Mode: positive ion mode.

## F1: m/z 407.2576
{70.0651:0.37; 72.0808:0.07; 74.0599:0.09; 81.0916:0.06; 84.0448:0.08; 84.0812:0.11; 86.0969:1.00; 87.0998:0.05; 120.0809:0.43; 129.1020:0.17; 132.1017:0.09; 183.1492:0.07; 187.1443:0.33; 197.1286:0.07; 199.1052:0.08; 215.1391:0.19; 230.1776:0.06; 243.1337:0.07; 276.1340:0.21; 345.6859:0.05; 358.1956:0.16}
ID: Fragments with one fitting formula: 132.1017 C6H14NO2+, 129.1020 C6H13N2O+, 120.0809 C8H10N+, 86.0969 C5H12N+, 84.0812 C5H10N+, 84.0448 C4H6NO+, 74.0599 C3H8NO+, 72.0808 C4H10N+, 70.0651 C4H8N+. Commonly read as 120.0809 (phenylalanine immonium), 86.0969 (leucine or isoleucine immonium), 70.0651 (proline immonium), though other structures fit. Formula candidates: C19H39N2O5S+, score 0.10. The spectrum may be mixed. It comes off at 9.5 min. CE 30.

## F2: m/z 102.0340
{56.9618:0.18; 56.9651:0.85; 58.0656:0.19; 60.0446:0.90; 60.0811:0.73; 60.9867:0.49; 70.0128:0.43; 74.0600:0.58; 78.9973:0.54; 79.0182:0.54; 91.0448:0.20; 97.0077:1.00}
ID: No confident match or formula. The spectrum may be mixed. It comes off at 9.5 min. CE 30.

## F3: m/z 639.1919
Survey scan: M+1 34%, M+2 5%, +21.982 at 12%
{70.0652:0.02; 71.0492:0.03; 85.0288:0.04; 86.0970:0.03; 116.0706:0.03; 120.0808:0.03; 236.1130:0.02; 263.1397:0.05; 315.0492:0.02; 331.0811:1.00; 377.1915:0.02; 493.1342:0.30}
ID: [M+H]+ of C29H34O16; a weak lead is Tricin 7-rutinoside, COc1cc(-c2cc(=O)c3c(O)cc(OC4OC(COC5OC(C)C(O)C(O)C5O)C(O)C(O)C4O)cc3o2)cc(OC)c1O or something close to it. Likely class: Flavonoids. (p = 0.50). It comes off at 9.5 min. CE 30.
Peak formulas, by exact mass: 493.1342 = C23H25O12+; 331.0811 = C17H15O7+

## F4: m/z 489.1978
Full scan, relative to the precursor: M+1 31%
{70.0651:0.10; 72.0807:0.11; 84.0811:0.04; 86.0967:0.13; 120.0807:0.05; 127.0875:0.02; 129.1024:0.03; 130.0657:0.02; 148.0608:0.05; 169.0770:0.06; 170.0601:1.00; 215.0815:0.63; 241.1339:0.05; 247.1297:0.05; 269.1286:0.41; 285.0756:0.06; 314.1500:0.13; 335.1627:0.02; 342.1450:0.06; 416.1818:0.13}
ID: Fragments with one fitting formula: 148.0608 C5H10NO4+, 86.0967 C5H12N+, 72.0807 C4H10N+, 70.0651 C4H8N+. Formula candidates: C23H29N4O8+, score 0.32. It comes off at 9.5 min. CE 30.

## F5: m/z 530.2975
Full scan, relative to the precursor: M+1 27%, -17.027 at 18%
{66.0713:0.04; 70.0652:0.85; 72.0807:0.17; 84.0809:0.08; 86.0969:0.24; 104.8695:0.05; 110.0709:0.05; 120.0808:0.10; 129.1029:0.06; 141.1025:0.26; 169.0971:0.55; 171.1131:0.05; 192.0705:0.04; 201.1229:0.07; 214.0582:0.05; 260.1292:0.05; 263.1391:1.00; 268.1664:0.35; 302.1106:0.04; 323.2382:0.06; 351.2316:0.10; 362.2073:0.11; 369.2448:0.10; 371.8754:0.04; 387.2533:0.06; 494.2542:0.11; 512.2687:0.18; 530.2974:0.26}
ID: Likely formula C27H39N5O6 ([M+H]+, ion C27H40N5O6+). Likely class: Polypeptides. (p = 0.88). It comes off at 9.5 min. CE 30.
Peak formulas, by exact mass: 530.2974 = C27H40N5O6+ (precursor); 494.2542 = C27H34N4O5+•; 387.2533 = C24H35O4+; 362.2073 = C19H28N3O4+; 351.2316 = C24H31O2+; 323.2382 = C23H31O+; 302.1106 = C10H16N5O6+; 268.1664 = C13H22N3O3+; 263.1391 = C14H19N2O3+; 260.1292 = C15H18NO3+; 214.0582 = C6H8N5O4+; 201.1229 = C9H17N2O3+; 171.1131 = C8H15N2O2+; 169.0971 = C8H13N2O2+; 141.1025 = C7H13N2O+; 129.1029 = C6H13N2O+; 120.0808 = C8H10N+; 110.0709 = C5H8N3+; 86.0969 = C5H12N+; 84.0809 = C5H10N+; 72.0807 = C4H10N+; 70.0652 = C4H8N+

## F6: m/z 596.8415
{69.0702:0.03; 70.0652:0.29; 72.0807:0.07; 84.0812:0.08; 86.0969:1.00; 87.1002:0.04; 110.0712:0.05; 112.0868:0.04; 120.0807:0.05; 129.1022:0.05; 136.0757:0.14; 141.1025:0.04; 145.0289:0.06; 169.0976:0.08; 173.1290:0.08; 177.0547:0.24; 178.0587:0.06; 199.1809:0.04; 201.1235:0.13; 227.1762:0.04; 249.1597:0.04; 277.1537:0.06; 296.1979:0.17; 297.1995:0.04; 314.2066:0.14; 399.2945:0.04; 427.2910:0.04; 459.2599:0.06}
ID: Fragments with one fitting formula: 173.1290 C8H17N2O2+, 169.0976 C8H13N2O2+, 136.0757 C8H10NO+, 129.1022 C6H13N2O+, 120.0807 C8H10N+, 110.0712 C5H8N3+, 86.0969 C5H12N+, 84.0812 C5H10N+, 72.0807 C4H10N+, 70.0652 C4H8N+. Commonly read as 86.0969 (leucine or isoleucine immonium), 70.0652 (proline immonium), though other structures fit. The spectrum may be mixed. It comes off at 9.5 min. CE 30.

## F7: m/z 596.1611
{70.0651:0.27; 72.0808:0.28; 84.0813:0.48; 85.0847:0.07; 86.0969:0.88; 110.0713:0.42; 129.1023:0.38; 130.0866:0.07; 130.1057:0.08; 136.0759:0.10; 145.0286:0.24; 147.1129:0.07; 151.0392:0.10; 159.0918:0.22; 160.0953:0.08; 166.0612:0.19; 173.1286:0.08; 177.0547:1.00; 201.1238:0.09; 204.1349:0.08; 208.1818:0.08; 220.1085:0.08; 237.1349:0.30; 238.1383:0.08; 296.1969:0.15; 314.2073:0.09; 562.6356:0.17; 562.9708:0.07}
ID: Tentative composition C26H30NO15+. (p = 0.63) The spectrum may be mixed. It comes off at 9.5 min. CE 30.
Peak formulas, by exact mass: 177.0547 = C10H9O3+; 151.0392 = C8H7O3+; 145.0286 = C9H5O2+

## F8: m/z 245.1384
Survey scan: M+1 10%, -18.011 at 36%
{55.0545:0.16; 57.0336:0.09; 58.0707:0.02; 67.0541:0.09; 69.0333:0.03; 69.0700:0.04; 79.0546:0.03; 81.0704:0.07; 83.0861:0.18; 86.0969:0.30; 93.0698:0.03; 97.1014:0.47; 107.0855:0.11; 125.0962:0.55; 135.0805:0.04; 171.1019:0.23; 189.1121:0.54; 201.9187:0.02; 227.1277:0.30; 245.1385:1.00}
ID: Neutral losses: H2O to 227.1277, C6H10O5 to 83.0861. Fragments with one fitting formula: 171.1019 C9H15O3+, 125.0962 C8H13O+, 107.0855 C8H11+, 97.1014 C7H13+, 93.0698 C7H9+, 86.0969 C5H12N+, 83.0861 C6H11+, 81.0704 C6H9+, 79.0546 C6H7+, 69.0700 C5H9+, 67.0541 C5H7+, 57.0336 C3H5O+, 55.0545 C4H7+. Commonly read as 86.0969 (leucine or isoleucine immonium), though other structures fit. It comes off at 9.5 min. CE 30.

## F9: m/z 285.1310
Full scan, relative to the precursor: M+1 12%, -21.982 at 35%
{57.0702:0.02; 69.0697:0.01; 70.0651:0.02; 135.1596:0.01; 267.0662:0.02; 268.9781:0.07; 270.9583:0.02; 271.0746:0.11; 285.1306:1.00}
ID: Fragments with one fitting formula: 70.0651 C4H8N+, 69.0697 C5H9+, 57.0702 C4H9+. Commonly read as 70.0651 (proline immonium), though other structures fit. It comes off at 9.5 min. CE 30.

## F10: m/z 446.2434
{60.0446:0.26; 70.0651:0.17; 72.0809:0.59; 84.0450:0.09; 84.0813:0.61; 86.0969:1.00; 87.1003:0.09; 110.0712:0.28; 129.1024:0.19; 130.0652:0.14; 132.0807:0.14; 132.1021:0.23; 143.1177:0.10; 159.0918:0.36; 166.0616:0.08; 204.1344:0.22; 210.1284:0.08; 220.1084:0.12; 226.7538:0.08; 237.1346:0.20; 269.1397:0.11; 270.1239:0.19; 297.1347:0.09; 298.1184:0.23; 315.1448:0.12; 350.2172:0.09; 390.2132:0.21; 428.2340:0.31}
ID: Tentative composition C19H36N5O5S+. The call may need more than this one scan. (p = 0.58) The spectrum may be mixed. It comes off at 9.6 min. CE 30.
Peak formulas, by exact mass: 428.2340 = C19H34N5O4S+ (H2O lost); 298.1184 = C8H20N5O5S+; 270.1239 = C7H20N5O4S+; 237.1346 = C11H17N4O2+; 220.1084 = C11H14N3O2+; 210.1284 = C15H16N+; 204.1344 = C8H18N3O3+; 166.0616 = C7H8N3O2+; 159.0918 = C10H11N2+; 143.1177 = C7H15N2O+; 132.1021 = C6H14NO2+; 132.0807 = C9H10N+; 130.0652 = C9H8N+; 129.1024 = C6H13N2O+; 110.0712 = C5H8N3+; 86.0969 = C5H12N+; 84.0813 = C5H10N+; 84.0450 = C4H6NO+; 72.0809 = C4H10N+; 70.0651 = C4H8N+; 60.0446 = C2H6NO+

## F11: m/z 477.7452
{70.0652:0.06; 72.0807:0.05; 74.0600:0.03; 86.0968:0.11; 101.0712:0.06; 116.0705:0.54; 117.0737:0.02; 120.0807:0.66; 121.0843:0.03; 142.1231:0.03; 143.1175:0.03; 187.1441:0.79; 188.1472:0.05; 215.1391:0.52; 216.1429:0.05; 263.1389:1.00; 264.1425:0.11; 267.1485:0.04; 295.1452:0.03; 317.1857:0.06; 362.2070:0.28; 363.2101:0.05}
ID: Fragments with one fitting formula: 120.0807 C8H10N+, 116.0705 C5H10NO2+, 101.0712 C4H9N2O+, 86.0968 C5H12N+, 70.0652 C4H8N+. Commonly read as 120.0807 (phenylalanine immonium), though other structures fit. The spectrum may be mixed. It comes off at 9.6 min. CE 30.

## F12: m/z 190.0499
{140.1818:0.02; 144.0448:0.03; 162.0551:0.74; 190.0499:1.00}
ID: Likely formula C10H7NO3 ([M+H]+, ion C10H8NO3+). (p = 0.82). It comes off at 9.6 min. CE 30.
Peak formulas, by exact mass: 190.0499 = C10H8NO3+ (precursor); 162.0551 = C9H8NO2+ (CO lost); 144.0448 = C9H6NO+ (CH2O2 lost)
Chance of each structure for C10H7NO3 [M+H]+: Kynurenic acid, O=C(O)c1cc(=O)c2ccccc2[nH]1: 30%; 8-hydroxy-2-quinolinecarboxylic acid, O=C(O)c1ccc2cccc(O)c2n1: 9%; (8-hydroxyquinolin-2-yl) formate, O=COc1ccc2cccc(O)c2n1: 3%; none of these: 58%

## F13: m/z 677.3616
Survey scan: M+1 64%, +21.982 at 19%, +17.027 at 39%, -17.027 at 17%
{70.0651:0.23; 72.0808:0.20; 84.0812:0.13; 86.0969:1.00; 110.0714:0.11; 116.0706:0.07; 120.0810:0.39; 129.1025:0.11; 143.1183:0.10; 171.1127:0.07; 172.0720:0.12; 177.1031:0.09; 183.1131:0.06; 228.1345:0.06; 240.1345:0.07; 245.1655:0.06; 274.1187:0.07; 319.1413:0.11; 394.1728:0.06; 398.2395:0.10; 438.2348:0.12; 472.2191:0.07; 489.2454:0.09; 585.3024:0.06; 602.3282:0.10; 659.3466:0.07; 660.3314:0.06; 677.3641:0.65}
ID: Fragments with one fitting formula: 172.0720 C6H10N3O3+, 171.1127 C8H15N2O2+, 143.1183 C7H15N2O+, 129.1025 C6H13N2O+, 120.0810 C8H10N+, 116.0706 C5H10NO2+, 110.0714 C5H8N3+, 86.0969 C5H12N+, 84.0812 C5H10N+, 72.0808 C4H10N+, 70.0651 C4H8N+. Commonly read as 120.0810 (phenylalanine immonium), 86.0969 (leucine or isoleucine immonium), 70.0651 (proline immonium), though other structures fit. Formula candidates: C30H53N4O13+, score 0.16. It comes off at 9.6 min. CE 30.

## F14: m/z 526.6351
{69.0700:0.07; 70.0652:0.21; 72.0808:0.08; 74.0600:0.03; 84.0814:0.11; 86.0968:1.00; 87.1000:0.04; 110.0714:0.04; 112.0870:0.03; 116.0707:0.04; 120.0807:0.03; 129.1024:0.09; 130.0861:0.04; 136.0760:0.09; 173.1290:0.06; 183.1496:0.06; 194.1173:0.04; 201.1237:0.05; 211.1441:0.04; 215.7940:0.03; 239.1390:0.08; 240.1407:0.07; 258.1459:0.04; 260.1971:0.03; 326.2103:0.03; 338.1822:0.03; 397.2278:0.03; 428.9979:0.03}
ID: Fragments with one fitting formula: 173.1290 C8H17N2O2+, 136.0760 C8H10NO+, 129.1024 C6H13N2O+, 86.0968 C5H12N+, 72.0808 C4H10N+, 70.0652 C4H8N+, 69.0700 C5H9+. Commonly read as 86.0968 (leucine or isoleucine immonium), 70.0652 (proline immonium), though other structures fit. The spectrum may be mixed. It comes off at 9.6 min. CE 30.

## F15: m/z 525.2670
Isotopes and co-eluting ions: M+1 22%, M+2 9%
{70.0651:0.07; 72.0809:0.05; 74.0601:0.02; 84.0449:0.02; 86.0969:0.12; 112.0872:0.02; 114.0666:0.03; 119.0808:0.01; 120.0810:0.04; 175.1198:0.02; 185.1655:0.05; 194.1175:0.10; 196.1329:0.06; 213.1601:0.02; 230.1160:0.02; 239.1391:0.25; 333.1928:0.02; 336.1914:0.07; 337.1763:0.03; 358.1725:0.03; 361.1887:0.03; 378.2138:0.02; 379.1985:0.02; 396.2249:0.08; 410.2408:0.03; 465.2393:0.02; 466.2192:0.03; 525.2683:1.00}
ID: Neutral losses: C5H7NO3 to 396.2249. Formula candidates: C23H37N6O8+, score 0.53. Top candidate: [M+H]+ of C23H36N6O8. Assuming C23H37N6O8+: fragments: 466.2192 C22H32N3O8+, 410.2408 C19H32N5O5+, 396.2249 C18H30N5O5+, 379.1985 C18H27N4O5+, 378.2138 C18H28N5O4+, 358.1725 C14H24N5O6+, 337.1763 C17H25N2O5+, 336.1914 C17H26N3O4+, 333.1928 C17H25N4O3+, 239.1391 C12H19N2O3+, 213.1601 C11H21N2O2+, 196.1329 C11H18NO2+, 194.1175 C11H16NO2+, 185.1655 C10H21N2O+, 175.1198 C6H15N4O2+, 120.0810 C8H10N+, 119.0808 C4H11N2O2+, 114.0666 C4H8N3O+, 112.0872 C5H10N3+, 86.0969 C5H12N+, 84.0449 C4H6NO+, 74.0601 C3H8NO+, 72.0809 C4H10N+, 70.0651 C4H8N+. It comes off at 9.6 min. CE 30.

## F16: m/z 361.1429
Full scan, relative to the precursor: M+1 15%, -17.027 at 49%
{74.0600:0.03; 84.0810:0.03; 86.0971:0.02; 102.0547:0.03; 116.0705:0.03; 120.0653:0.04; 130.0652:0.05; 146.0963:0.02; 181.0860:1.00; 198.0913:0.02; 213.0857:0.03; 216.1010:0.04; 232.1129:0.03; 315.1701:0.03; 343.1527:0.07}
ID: Tentative composition C15H25N2O6S+. Another ion of the same compound would help confirm this. (p = 0.88). It comes off at 9.6 min. CE 30.
Peak formulas, by exact mass: 181.0860 = C10H13O3+; 130.0652 = C9H8N+; 120.0653 = C4H10NO3+

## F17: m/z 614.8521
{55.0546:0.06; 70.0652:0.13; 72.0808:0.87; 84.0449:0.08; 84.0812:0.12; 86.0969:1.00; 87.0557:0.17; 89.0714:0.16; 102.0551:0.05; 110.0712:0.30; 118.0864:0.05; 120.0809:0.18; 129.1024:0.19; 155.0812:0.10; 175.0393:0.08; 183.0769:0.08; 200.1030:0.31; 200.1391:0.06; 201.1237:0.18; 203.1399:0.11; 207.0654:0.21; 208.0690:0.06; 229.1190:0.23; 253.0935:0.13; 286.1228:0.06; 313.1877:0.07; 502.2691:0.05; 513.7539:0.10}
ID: Fragments with one fitting formula: 155.0812 C7H11N2O2+, 129.1024 C6H13N2O+, 120.0809 C8H10N+, 110.0712 C5H8N3+, 89.0714 C3H9N2O+, 87.0557 C3H7N2O+, 86.0969 C5H12N+, 84.0812 C5H10N+, 84.0449 C4H6NO+, 72.0808 C4H10N+, 70.0652 C4H8N+, 55.0546 C4H7+. Commonly read as 120.0809 (phenylalanine immonium), 110.0712 (histidine immonium), 86.0969 (leucine or isoleucine immonium), though other structures fit. The spectrum may be mixed. It comes off at 9.6 min. CE 30.

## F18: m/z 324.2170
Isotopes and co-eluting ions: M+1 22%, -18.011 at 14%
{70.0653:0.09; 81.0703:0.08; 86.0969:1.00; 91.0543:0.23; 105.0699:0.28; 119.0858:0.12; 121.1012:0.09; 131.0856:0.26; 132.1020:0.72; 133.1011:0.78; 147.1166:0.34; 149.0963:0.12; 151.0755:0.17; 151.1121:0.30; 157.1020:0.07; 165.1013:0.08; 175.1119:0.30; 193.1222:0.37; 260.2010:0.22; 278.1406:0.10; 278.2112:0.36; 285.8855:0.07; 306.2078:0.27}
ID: Likely JA-L-Ile, CCC=CCC1C(=O)CCC1CC(=O)NC(C(=O)O)C(C)CC or a close isomer (C18H29NO4, [M+H]+). Likely class: Carboxylic acids and derivatives. (p = 0.89). It comes off at 9.6 min. CE 30.
Peak formulas, by exact mass: 278.2112 = C17H28NO2+ (CH2O2 lost); 260.2010 = C17H26NO+ (CH2O2 + H2O lost); 193.1222 = C12H17O2+; 175.1119 = C12H15O+; 157.1020 = C12H13+; 151.1121 = C10H15O+; 151.0755 = C9H11O2+; 149.0963 = C10H13O+; 147.1166 = C11H15+; 133.1011 = C10H13+; 132.1020 = C6H14NO2+; 131.0856 = C10H11+; 121.1012 = C9H13+; 119.0858 = C9H11+; 105.0699 = C8H9+; 91.0543 = C7H7+; 86.0969 = C5H12N+; 81.0703 = C6H9+; 70.0653 = C4H8N+
Chance of each structure for C18H29NO4 [M+H]+: JA-L-Ile, CCC=CCC1C(=O)CCC1CC(=O)NC(C(=O)O)C(C)CC: 45%; CCC=CCC1C(=O)CCC1CC(=O)NC(CC(C)C)C(=O)O: 3%; none of these: 52%

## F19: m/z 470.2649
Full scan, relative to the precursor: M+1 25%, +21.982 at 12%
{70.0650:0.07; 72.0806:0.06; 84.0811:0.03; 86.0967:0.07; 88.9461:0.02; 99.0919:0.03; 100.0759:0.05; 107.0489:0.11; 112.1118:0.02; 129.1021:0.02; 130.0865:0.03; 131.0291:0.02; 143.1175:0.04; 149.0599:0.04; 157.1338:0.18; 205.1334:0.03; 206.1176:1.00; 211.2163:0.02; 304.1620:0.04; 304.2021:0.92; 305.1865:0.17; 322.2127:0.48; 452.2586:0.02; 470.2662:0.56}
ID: Tentative composition C26H36N3O5+. (p = 0.57). It comes off at 9.7 min. CE 30.
Peak formulas, by exact mass: 470.2662 = C26H36N3O5+ (precursor); 322.2127 = C17H28N3O3+; 305.1865 = C17H25N2O3+; 304.2021 = C17H26N3O2+; 206.1176 = C12H16NO2+; 157.1338 = C8H17N2O+; 143.1175 = C7H15N2O+; 107.0489 = C7H7O+; 100.0759 = C5H10NO+; 86.0967 = C5H12N+; 72.0806 = C4H10N+; 70.0650 = C4H8N+
Chance of each structure for C26H35N3O5 [M+H]+: O=CNCCCCN(CCCNC(=O)CCc1ccc(O)cc1)C(=O)CCc1ccc(O)cc1 (in silico): 13%; none of these: 87%

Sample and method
Acquired on: Thermo Q Exactive Orbitrap
Run details: run type: pooled QC; material: Feces; chromatography: Reversed phase; Thermo Hypersil GOLD aQ (100 x 2.1mm,1.9um)
Data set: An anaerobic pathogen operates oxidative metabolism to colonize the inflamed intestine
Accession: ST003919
